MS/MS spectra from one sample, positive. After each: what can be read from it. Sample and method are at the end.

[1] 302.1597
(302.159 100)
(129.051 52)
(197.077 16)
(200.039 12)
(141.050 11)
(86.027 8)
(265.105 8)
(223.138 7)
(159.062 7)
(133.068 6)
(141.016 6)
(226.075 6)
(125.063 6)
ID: Composition C14H24NO6+; not identified further. This scan alone may not settle the call. Elutes at 65 s.

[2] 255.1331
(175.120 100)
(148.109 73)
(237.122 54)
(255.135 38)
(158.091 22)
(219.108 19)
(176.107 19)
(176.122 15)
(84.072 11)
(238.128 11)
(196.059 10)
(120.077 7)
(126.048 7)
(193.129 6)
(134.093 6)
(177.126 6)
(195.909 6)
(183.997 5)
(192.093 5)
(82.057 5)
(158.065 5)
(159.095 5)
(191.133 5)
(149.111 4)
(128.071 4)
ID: Tentatively pyrraline, NC(CCCCn1c(C=O)ccc1CO)C(=O)O (C12H18N2O4, [M+H]+). Likely class: Carboxylic acids and derivatives. Elutes at 72 s.
Ranked candidates for C12H18N2O4 [M+H]+: pyrraline, NC(CCCCn1c(C=O)ccc1CO)C(=O)O: 64%; NCCCCC(C(=O)O)n1c(C=O)ccc1CO (in silico): 3%; something else: 33%
Assigned peaks: 128.071 C6H10NO2+ (loss of C6H9NO2); 176.107 C11H14NO+ (loss of CH5NO3); 196.059 C9H10NO4+ (loss of C3H9N); 237.122 C12H17N2O3+ (loss of H2O); 255.135 C12H19N2O4+ precursor

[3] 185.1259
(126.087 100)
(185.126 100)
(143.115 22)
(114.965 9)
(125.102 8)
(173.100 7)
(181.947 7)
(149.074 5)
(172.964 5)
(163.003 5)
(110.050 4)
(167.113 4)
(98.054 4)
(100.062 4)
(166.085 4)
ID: Best ion formula, uncertain: C9H17N2O2+. Some main peaks are unassigned, so the spectrum may be mixed. Elutes at 72 s.

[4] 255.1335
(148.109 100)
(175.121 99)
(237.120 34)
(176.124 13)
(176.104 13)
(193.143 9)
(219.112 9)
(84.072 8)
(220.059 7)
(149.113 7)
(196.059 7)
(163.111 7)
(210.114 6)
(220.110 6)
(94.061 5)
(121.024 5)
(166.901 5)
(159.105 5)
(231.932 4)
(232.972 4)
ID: Tentatively pyrraline, NC(CCCCn1c(C=O)ccc1CO)C(=O)O (C12H18N2O4, [M+H]+). Likely class: Carboxylic acids and derivatives. Elutes at 73 s.
Ranked candidates for C12H18N2O4 [M+H]+: pyrraline, NC(CCCCn1c(C=O)ccc1CO)C(=O)O: 64%; NCCCCC(C(=O)O)n1c(C=O)ccc1CO (in silico): 3%; something else: 33%
Assigned peaks: 121.024 C2H5N2O4+ (loss of C10H14); 163.111 C11H15O+ (loss of CH4N2O3); 175.121 C11H15N2+ (loss of CH4O4); 196.059 C9H10NO4+ (loss of C3H9N); 219.112 C12H15N2O2+ (loss of 2 H2O); 237.120 C12H17N2O3+ (loss of H2O)

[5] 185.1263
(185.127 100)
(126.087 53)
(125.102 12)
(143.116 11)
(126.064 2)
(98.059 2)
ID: Composition C9H17N2O2+; not identified further. This scan alone may not settle the call. Elutes at 73 s.

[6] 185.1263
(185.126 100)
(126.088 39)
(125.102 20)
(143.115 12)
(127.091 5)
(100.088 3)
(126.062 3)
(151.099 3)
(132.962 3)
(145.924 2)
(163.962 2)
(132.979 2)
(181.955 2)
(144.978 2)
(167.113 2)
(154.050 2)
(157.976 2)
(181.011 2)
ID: Composition C9H17N2O2+; not identified further. This scan alone may not settle the call. Elutes at 75 s.

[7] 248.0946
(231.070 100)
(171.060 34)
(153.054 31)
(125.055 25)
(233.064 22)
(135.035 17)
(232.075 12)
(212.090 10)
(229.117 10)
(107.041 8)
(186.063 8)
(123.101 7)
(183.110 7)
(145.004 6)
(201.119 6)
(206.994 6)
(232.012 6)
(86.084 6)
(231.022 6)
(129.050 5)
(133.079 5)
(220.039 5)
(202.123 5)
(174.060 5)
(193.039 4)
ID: Best ion formula, uncertain: C10H18NO4S+. This scan alone may not settle the call. Elutes at 78 s.
Assigned peaks: 153.054 C8H9O3+ (loss of C2H9NOS); 212.090 C10H14NO4+ (loss of H4S); 231.070 C10H15O4S+ (loss of NH3)

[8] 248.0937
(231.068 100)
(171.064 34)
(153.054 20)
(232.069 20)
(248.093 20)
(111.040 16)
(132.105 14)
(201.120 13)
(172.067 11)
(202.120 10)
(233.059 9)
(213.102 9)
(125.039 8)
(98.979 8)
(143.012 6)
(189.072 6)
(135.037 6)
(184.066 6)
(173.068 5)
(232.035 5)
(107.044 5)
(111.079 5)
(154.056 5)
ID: Best ion formula, uncertain: C10H18NO4S+. This scan alone may not settle the call. Elutes at 78 s.
Assigned peaks: 111.079 C7H11O+ (loss of C3H7NO3S); 153.054 C8H9O3+ (loss of C2H9NOS); 171.064 C8H11O4+ (loss of C2H7NS); 231.068 C10H15O4S+ (loss of NH3); 248.093 C10H18NO4S+ precursor

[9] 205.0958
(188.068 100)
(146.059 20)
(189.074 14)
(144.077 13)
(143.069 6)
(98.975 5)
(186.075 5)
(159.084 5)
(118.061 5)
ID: Composition C11H13N2O2+; not identified further. This scan alone may not settle the call. Elutes at 79 s.

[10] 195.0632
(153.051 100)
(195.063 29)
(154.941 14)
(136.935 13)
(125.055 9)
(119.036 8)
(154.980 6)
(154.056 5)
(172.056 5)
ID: Best ion formula, uncertain: C10H11O4+. This scan alone may not settle the call. Some main peaks are unassigned, so the spectrum may be mixed. Elutes at 80 s.

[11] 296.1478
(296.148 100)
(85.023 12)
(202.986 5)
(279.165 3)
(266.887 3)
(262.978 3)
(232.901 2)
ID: Best ion formula, uncertain: C15H22NO5+. This scan alone may not settle the call. Elutes at 104 s.

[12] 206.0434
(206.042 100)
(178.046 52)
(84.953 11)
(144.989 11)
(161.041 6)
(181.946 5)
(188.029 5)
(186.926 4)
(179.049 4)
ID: Composition C10H8NO4+; not identified further. This scan alone may not settle the call. Elutes at 105 s.

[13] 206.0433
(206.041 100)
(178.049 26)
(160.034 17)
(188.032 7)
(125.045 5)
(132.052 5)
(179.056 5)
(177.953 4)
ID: Losses from the precursor: H2O to 188.032, CO to 178.049. Elutes at 106 s.

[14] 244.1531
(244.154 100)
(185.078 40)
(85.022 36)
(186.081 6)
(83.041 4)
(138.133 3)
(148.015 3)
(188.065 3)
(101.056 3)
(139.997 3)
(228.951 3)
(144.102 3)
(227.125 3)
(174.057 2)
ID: Composition C12H22NO4+; not identified further. Elutes at 119 s.

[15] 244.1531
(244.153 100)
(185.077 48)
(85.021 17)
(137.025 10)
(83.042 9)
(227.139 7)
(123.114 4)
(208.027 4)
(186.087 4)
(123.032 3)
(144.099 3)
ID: Composition C12H22NO4+; not identified further. Elutes at 120 s.

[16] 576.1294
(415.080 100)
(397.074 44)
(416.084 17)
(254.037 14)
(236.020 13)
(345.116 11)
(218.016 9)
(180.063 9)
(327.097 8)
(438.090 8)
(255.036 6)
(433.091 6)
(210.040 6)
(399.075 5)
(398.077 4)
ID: Candidate ion formulas, none certain: C30H26NO9S+ (100% of fragment height). Elutes at 122 s.

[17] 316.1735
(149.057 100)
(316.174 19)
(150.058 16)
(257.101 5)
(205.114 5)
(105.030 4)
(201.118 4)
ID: Best ion formula, uncertain: C15H26NO6+. Some main peaks are unassigned, so the spectrum may be mixed. Elutes at 125 s.

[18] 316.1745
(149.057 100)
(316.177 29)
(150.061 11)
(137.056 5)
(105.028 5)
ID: Best ion formula, uncertain: C15H26NO6+. Some main peaks are unassigned, so the spectrum may be mixed. Elutes at 126 s.

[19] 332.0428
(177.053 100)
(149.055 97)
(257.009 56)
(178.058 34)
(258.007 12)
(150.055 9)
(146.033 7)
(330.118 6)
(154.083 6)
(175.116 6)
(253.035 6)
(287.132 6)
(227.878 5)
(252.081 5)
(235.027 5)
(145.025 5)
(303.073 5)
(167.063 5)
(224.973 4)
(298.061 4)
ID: Ion C12H14NO8S+, likely [M+H]+ of C12H13NO8S; structure open. Elutes at 127 s.
Ranked candidates for C12H13NO8S [M+H]+: COc1ccc(C=CC(=O)NCC(=O)O)cc1OS(=O)(=O)O (in silico): 6%; COc1cc(C=CC(=O)NCC(=O)O)ccc1OS(=O)(=O)O (in silico): 5%; something else: 89%
Assigned peaks: 150.055 C8H8NO2+ (loss of C4H6O6S); 177.053 C10H9O3+ (loss of C2H5NO5S); 235.027 C8H11O6S+ (loss of C4H3NO2); 257.009 C10H9O6S+ (loss of C2H5NO2); 258.007 C9H8NO6S+ (loss of C3H6O2)

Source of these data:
Organism or sample type: Homo sapiens
MS platform: maXis
Sample: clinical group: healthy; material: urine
Project: DrugMetabolism
Tags: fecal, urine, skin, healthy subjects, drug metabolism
